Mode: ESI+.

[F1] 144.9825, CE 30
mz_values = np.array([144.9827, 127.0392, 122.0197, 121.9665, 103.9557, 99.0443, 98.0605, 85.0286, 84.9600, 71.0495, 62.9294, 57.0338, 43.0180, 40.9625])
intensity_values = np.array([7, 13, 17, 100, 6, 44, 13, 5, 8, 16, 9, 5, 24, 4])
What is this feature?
Likely inorganic or metal-containing ion. This scan alone may not settle the call. Confidence 0.78. The spectrum may be mixed. RT = 107 s

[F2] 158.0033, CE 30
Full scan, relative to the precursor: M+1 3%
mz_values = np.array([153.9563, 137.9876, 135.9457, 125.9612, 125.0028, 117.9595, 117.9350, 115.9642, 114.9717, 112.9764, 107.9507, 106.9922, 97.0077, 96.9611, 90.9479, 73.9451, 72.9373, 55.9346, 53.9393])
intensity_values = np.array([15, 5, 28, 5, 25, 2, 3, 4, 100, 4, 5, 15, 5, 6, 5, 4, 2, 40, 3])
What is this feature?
Likely inorganic or metal-containing ion. Confidence 0.80. RT = 107 s

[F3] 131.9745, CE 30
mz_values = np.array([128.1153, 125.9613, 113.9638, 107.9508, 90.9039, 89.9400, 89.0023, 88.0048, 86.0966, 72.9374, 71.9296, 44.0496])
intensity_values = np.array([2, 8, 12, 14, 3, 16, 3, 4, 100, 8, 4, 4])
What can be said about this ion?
Probably not a sample metabolite as such: iron adduct ion, FeC2H6NO2+. This scan alone may not settle the call. Confidence 0.95. The spectrum may be mixed. RT = 107 s

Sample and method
Mass spectrometer: Thermo Orbitrap Exploris 120
Study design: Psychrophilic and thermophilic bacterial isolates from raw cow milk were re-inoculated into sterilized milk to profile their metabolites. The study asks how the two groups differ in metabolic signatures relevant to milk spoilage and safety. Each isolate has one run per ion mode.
Material: sterilized milk culture
Strain: isolate GR1
Method: positive ion mode
Treatment: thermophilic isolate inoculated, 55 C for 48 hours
Group: thermophile
Study: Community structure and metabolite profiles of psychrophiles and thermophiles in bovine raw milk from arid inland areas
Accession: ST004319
